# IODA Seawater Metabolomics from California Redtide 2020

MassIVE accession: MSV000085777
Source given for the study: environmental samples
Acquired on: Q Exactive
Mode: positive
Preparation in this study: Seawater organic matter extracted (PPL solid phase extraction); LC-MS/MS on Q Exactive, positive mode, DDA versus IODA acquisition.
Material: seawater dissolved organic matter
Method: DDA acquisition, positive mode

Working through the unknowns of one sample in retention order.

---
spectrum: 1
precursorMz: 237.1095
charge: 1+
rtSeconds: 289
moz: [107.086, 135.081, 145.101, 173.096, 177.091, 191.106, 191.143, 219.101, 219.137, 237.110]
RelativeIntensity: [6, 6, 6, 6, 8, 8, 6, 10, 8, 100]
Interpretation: Fragments with one fitting formula: 107.086 C8H11+. No formula scored well. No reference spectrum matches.

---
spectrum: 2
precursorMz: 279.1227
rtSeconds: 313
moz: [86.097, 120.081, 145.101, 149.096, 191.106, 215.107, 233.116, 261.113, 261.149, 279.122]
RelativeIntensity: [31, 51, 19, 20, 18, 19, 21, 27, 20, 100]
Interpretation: Losses from the precursor: H2O to 261.113, CH2O2 + H2O to 215.107. Fragments with one fitting formula: 149.096 C10H13O+, 120.081 C8H10N+, 86.097 C5H12N+. Often a marker: 120.081 (phenylalanine immonium), 86.097 (leucine or isoleucine immonium); isomers are possible. No formula scored well. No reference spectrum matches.

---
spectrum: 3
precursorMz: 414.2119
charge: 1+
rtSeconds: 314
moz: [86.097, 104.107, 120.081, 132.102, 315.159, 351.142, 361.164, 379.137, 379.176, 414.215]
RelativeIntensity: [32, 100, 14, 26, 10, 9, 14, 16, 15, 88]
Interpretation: Losses from the precursor: H2O + NH3 to 379.176. Ranked ion formulas (unconfirmed): C20H32NO8+, score 0.80. Under C20H32NO8+: fragment formulas: 379.176 C20H27O7+, 361.164 C20H25O6+, 315.159 C19H23O4+. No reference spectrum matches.

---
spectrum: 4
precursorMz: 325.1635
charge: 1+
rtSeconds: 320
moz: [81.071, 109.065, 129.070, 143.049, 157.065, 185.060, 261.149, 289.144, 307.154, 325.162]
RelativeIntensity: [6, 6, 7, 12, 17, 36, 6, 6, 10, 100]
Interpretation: Losses from the precursor: H2O to 307.154, 2 H2O to 289.144, CH2O2 + H2O to 261.149. Fragments with one fitting formula: 129.070 C10H9+, 109.065 C7H9O+. No formula scored well. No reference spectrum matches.

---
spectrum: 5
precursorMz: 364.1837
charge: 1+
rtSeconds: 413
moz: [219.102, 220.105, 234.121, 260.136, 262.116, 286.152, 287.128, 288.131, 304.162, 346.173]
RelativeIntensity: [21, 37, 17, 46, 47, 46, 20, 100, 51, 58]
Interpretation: Ion formula probably C20H27O6+. The selected precursor is its M+1 isotope peak.

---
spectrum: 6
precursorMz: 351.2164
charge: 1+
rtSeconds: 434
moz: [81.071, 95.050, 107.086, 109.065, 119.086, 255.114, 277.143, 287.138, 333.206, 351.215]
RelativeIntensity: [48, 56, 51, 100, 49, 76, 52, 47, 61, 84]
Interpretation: Likely formula C20H30O5 ([M+H]+, ion C20H31O5+). Estimated probability 0.80.
Annotated peaks: 351.215 C20H31O5+ precursor | 333.206 C20H29O4+ | 277.143 C16H21O4+ | 119.086 C9H11+ | 109.065 C7H9O+ | 107.086 C8H11+ | 95.050 C6H7O+ | 81.071 C6H9+

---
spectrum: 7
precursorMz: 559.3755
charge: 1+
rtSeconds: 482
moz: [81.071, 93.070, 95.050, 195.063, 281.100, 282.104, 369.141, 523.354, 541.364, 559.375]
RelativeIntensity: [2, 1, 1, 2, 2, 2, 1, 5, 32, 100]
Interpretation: Ion formula probably C32H51N2O6+. Estimated probability 0.71.
Annotated peaks: 559.375 C32H51N2O6+ precursor | 541.364 C32H49N2O5+ | 523.354 C32H47N2O4+ | 95.050 C6H7O+ | 93.070 C7H9+ | 81.071 C6H9+

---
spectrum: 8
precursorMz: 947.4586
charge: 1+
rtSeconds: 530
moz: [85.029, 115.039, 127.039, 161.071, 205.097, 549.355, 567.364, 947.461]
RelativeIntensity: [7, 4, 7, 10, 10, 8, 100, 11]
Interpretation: Fragments with one fitting formula: 127.039 C6H7O3+, 85.029 C4H5O2+. No formula scored well. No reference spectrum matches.
